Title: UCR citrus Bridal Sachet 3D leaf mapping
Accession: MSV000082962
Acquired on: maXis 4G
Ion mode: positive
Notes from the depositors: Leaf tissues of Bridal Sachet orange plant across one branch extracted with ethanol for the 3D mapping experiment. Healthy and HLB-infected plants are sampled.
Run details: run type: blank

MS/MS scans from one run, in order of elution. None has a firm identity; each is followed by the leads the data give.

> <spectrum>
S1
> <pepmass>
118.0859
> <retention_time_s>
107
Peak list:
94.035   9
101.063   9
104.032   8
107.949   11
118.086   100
Tentative composition C5H12NO2+.

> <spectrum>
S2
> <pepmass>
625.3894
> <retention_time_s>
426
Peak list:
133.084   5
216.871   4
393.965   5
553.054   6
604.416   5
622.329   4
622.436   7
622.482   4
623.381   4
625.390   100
Tentative composition C32H58NaO10+. This ion alone may not settle the call.

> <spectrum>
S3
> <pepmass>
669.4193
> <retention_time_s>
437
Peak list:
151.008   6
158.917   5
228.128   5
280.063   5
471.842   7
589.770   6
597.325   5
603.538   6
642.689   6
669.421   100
Ion formula C34H62NaO11+; adduct and structure open. This ion alone may not settle the call.

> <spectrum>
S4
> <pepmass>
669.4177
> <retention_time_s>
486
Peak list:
89.055   1
215.092   3 <C10H15O5+>
243.118   2 <C10H20NaO5+>
315.171   2
331.172   3
435.230   1 <C22H36NaO7+>
612.339   1
665.455   2
666.473   5
669.418   100 <precursor>
Tentative composition C34H62NaO11+. Class: Benzene and substituted derivatives.
Chance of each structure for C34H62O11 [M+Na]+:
  Oxtoxynol-10, CC(C)(C)CC(C)(C)c1ccc(OCCOCCOCCOCCOCCOCCOCCOCCOCCOCCO)cc1, p=0.38
  CC(C)(C)c1ccc(OCCOCCOCCOCCOCCOCCOCCOCCOCCOCCO)c(C(C)(C)C)c1, p=0.08
  none of these, p=0.54

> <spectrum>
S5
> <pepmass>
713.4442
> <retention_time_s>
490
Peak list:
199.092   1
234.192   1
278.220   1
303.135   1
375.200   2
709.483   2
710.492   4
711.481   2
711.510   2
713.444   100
Ion formula C36H66NaO12+; adduct and structure open. This ion alone may not settle the call.

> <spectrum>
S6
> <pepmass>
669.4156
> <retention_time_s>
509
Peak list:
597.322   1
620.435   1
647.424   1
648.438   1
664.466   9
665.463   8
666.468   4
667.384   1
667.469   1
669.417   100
Tentative composition C34H62NaO11+. This ion alone may not settle the call.

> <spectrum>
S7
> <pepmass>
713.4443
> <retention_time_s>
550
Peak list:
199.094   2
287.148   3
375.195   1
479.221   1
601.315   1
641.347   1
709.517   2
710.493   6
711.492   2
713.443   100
Ion formula C36H66NaO12+; adduct and structure open. This ion alone may not settle the call.

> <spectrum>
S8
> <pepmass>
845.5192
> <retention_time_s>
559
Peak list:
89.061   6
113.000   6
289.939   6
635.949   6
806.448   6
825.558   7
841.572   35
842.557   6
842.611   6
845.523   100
Tentative composition C42H78NaO15+. This ion alone may not settle the call.

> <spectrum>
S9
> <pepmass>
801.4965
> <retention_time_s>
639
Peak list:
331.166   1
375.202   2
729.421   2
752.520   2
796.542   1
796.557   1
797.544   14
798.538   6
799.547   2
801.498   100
Ion formula C40H74NaO14+; adduct and structure open. This ion alone may not settle the call.

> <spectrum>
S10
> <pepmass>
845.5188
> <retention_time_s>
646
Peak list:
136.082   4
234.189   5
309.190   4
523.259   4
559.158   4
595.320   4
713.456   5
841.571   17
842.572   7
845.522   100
Ion formula C42H78NaO15+; adduct and structure open. This ion alone may not settle the call.

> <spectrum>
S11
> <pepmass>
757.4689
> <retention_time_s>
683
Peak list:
199.093   2 <C8H16NaO4+>
216.096   1
259.115   2
331.165   2
479.255   1
523.274   2
753.520   5
754.528   4
755.512   1
757.470   100 <precursor>
Tentative composition C38H70NaO13+. This ion alone may not settle the call.

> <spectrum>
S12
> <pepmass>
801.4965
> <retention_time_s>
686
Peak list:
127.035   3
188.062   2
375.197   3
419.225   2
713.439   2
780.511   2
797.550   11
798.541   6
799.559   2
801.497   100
Ion formula C40H74NaO14+; adduct and structure open. This ion alone may not settle the call.

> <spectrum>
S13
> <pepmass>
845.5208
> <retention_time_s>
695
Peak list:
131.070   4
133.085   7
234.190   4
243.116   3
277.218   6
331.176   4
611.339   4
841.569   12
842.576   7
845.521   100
Ion formula C42H78NaO15+; adduct and structure open. This ion alone may not settle the call.

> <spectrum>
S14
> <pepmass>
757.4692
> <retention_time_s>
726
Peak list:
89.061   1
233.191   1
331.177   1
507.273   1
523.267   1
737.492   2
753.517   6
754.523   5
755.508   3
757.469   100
Tentative composition C38H70NaO13+. This ion alone may not settle the call.

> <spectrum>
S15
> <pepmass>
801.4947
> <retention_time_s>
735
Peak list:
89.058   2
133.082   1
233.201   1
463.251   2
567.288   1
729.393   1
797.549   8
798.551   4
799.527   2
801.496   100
Ion formula C40H74NaO14+; adduct and structure open. This ion alone may not settle the call.

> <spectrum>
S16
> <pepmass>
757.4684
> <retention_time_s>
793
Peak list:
89.058   1 <C4H9O2+>
177.111   1 <C8H17O4+>
234.193   1
278.213   1
331.181   1
435.219   1
669.416   2
753.518   5
754.520   4
757.470   100 <precursor>
Tentative composition C38H70NaO13+. This ion alone may not settle the call.

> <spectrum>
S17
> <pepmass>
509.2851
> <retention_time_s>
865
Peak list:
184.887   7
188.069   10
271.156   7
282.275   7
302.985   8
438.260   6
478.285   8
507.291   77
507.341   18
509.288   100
Tentative composition C26H46KO7+. This ion alone may not settle the call.

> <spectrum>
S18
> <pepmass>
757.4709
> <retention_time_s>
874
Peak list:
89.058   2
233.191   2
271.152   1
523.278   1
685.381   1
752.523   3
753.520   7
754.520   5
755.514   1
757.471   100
Tentative composition C38H70NaO13+. This ion alone may not settle the call.
